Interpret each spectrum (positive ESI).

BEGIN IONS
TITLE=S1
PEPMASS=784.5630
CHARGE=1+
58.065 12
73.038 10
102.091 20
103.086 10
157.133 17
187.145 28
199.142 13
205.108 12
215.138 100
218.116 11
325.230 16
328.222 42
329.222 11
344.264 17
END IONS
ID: Small ions: 103.086 C4H11N2O+, 102.091 C5H12NO+, 58.065 C3H8N+. No formula scored well. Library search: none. Retention time: 3.8 min.

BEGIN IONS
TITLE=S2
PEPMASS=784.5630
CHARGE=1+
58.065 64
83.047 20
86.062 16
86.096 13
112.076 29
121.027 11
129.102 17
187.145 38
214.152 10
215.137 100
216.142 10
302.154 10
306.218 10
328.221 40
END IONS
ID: Small ions: 112.076 C6H10NO+, 86.096 C5H12N+, 58.065 C3H8N+. No formula scored well. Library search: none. Retention time: 3.9 min.

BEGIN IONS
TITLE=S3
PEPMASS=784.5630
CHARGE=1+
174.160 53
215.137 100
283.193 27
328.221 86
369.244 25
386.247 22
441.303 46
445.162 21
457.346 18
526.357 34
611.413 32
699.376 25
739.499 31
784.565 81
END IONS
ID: Small ions: 174.160 C8H20N3O+. No formula scored well. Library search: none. Retention time: 3.9 min.

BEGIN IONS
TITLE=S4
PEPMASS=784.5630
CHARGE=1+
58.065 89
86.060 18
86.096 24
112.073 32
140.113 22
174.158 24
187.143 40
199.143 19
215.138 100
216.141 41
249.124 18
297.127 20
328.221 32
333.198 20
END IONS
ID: Small ions: 86.096 C5H12N+, 86.060 C4H8NO+, 58.065 C3H8N+. Commonly read as 86.096 (leucine or isoleucine immonium), though other structures fit. No formula scored well. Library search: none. Retention time: 3.9 min.

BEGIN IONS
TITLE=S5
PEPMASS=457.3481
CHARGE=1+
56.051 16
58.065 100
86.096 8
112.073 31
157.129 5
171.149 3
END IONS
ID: Small ions: 86.096 C5H12N+, 58.065 C3H8N+. No formula scored well. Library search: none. Retention time: 3.9 min.

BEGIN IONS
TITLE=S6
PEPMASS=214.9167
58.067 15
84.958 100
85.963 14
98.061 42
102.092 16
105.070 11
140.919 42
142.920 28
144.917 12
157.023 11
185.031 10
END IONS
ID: Reads as inorganic or metal-containing ion. A better scan would help confirm this. Retention time: 3.9 min.

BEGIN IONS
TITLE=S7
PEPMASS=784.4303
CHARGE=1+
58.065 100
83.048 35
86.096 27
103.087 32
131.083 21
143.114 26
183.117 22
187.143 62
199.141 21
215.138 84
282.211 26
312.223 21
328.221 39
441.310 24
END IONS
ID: Small ions: 103.087 C4H11N2O+, 86.096 C5H12N+, 58.065 C3H8N+. Commonly read as 86.096 (leucine or isoleucine immonium), though other structures fit. No formula scored well. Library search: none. Retention time: 3.9 min.

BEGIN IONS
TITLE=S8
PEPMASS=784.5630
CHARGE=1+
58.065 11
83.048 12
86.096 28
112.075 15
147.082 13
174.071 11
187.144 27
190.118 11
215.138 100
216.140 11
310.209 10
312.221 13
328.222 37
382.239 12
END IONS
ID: Small ions: 86.096 C5H12N+, 58.065 C3H8N+. Commonly read as 86.096 (leucine or isoleucine immonium), though other structures fit. No formula scored well. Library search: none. Retention time: 3.9 min.

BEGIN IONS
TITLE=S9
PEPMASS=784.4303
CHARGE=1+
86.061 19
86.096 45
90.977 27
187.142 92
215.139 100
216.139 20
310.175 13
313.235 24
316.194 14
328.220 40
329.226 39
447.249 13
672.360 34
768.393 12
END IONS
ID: Small ions: 86.096 C5H12N+, 86.061 C4H8NO+. Commonly read as 86.096 (leucine or isoleucine immonium), though other structures fit. No formula scored well. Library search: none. Retention time: 3.9 min.

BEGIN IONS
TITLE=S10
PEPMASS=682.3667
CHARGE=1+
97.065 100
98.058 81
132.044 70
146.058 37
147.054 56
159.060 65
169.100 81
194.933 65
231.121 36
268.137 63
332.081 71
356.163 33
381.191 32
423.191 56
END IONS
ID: Small ions: 97.065 C6H9O+. No formula scored well. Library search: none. Retention time: 4.0 min.

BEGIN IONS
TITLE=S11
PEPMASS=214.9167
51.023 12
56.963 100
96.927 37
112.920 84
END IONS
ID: Reads as inorganic or metal-containing ion. Retention time: 4.0 min.

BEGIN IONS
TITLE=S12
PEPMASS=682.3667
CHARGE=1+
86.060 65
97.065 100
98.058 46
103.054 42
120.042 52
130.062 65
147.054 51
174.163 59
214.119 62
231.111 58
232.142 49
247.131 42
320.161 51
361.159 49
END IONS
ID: Small ions: 103.054 C8H7+, 86.060 C4H8NO+. No formula scored well. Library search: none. Retention time: 4.0 min.

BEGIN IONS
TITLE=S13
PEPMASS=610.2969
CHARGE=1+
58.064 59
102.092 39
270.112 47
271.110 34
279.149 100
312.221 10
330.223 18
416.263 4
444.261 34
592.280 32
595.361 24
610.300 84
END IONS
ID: Small ions: 102.092 C5H12NO+, 58.064 C3H8N+. No formula scored well. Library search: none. Retention time: 4.0 min.

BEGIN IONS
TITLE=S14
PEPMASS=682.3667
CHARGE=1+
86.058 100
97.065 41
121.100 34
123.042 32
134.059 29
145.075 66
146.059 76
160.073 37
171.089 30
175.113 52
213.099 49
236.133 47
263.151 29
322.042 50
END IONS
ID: Small ions: 121.100 C9H13+, 97.065 C6H9O+. No formula scored well. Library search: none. Retention time: 4.0 min.

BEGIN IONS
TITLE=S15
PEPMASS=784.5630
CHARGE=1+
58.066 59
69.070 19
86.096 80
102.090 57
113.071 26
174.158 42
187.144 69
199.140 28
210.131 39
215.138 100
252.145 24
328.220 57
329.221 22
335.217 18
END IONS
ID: Small ions: 113.071 C5H9N2O+, 86.096 C5H12N+, 69.070 C5H9+, 58.066 C3H8N+. Commonly read as 86.096 (leucine or isoleucine immonium), though other structures fit. No formula scored well. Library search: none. Retention time: 4.0 min.

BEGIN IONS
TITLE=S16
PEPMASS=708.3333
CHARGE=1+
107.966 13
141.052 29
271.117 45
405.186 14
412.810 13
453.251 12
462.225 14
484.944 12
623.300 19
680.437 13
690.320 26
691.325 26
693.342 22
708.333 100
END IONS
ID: Precursor loses H2O to 690.320. Formula candidates: C41H49F3NO4S+, score 0.50. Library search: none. Retention time: 4.0 min.

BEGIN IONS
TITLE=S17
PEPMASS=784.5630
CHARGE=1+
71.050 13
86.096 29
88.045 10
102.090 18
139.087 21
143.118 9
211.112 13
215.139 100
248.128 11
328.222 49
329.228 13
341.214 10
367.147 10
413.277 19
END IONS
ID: Small ions: 139.087 C7H11N2O+, 86.096 C5H12N+, 71.050 C4H7O+. Commonly read as 86.096 (leucine or isoleucine immonium), though other structures fit. No formula scored well. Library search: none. Retention time: 4.1 min.

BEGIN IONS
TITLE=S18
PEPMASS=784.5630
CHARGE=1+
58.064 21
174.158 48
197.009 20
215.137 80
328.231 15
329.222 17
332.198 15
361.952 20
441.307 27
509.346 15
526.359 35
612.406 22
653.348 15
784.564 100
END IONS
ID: Small ions: 58.064 C3H8N+. No formula scored well. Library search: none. Retention time: 4.1 min.

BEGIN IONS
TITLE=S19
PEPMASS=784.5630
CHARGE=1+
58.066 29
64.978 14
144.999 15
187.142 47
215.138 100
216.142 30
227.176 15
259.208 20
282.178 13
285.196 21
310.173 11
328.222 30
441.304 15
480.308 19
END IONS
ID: Small ions: 58.066 C3H8N+. No formula scored well. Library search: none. Retention time: 4.1 min.

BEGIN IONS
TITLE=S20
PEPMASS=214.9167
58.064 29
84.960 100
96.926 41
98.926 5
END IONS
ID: Reads as inorganic or metal-containing ion. Retention time: 4.1 min.

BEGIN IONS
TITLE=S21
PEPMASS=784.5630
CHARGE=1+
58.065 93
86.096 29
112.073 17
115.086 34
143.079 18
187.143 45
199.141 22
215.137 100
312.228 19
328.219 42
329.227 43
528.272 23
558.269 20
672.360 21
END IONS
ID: Small ions: 115.086 C5H11N2O+, 86.096 C5H12N+, 58.065 C3H8N+. Commonly read as 86.096 (leucine or isoleucine immonium), though other structures fit. No formula scored well. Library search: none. Retention time: 4.1 min.

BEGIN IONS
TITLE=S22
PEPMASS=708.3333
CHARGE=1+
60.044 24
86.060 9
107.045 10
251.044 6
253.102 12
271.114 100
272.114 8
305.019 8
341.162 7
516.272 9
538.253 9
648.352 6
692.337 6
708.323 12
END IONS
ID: Small ions: 86.060 C4H8NO+, 60.044 C2H6NO+. No formula scored well. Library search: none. Retention time: 4.1 min.

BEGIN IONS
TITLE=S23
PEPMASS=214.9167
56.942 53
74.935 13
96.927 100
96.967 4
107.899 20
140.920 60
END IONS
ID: Reads as inorganic or metal-containing ion. Retention time: 4.2 min.

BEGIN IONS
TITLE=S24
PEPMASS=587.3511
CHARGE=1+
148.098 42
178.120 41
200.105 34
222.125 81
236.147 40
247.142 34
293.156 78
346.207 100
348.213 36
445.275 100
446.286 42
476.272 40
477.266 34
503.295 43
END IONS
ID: Formula candidates: C33H51N2O5S+, score 0.08. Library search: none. Retention time: 4.2 min.

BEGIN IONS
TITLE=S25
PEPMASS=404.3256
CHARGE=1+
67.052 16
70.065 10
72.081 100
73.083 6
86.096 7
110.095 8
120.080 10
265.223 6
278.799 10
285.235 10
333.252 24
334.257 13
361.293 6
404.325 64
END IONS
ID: Small ions: 120.080 C8H10N+, 110.095 C7H12N+, 86.096 C5H12N+, 72.081 C4H10N+, 70.065 C4H8N+. Formula candidates: C24H42N3O2+, score 0.19. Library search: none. Retention time: 4.2 min.

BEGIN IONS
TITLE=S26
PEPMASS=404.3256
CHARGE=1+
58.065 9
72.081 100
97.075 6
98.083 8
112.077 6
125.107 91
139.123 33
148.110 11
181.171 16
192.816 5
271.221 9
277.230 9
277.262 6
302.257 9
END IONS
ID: Small ions: 139.123 C8H15N2+, 125.107 C7H13N2+, 72.081 C4H10N+, 58.065 C3H8N+. Formula candidates: C24H42N3O2+, score 0.24. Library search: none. Retention time: 4.2 min.

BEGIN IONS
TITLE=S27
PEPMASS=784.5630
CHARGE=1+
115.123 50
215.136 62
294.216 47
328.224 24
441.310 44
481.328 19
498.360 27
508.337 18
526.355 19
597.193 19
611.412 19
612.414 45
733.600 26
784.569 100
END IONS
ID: Small ions: 115.123 C6H15N2+. No formula scored well. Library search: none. Retention time: 4.2 min.

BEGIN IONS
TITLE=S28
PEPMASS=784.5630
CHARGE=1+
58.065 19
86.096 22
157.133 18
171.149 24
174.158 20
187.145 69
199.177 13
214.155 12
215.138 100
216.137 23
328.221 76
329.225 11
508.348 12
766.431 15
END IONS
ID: Tentative composition C38H74N9O8+. Retention time: 4.2 min.
Fragment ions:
  214.155 = C10H20N3O2+
  187.145 = C9H19N2O2+
  171.149 = C9H19N2O+
  157.133 = C8H17N2O+
  86.096 = C5H12N+
  58.065 = C3H8N+

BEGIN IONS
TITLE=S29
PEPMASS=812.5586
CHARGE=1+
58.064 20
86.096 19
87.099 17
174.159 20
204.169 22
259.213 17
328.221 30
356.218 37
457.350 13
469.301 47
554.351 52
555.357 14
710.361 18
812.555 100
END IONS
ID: Small ions: 86.096 C5H12N+, 58.064 C3H8N+. Commonly read as 86.096 (leucine or isoleucine immonium), though other structures fit. No formula scored well. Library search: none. Retention time: 4.2 min.

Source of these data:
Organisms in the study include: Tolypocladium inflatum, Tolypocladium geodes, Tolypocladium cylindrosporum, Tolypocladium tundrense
MS platform: 6545 Q-TOF LC/MS
Preparation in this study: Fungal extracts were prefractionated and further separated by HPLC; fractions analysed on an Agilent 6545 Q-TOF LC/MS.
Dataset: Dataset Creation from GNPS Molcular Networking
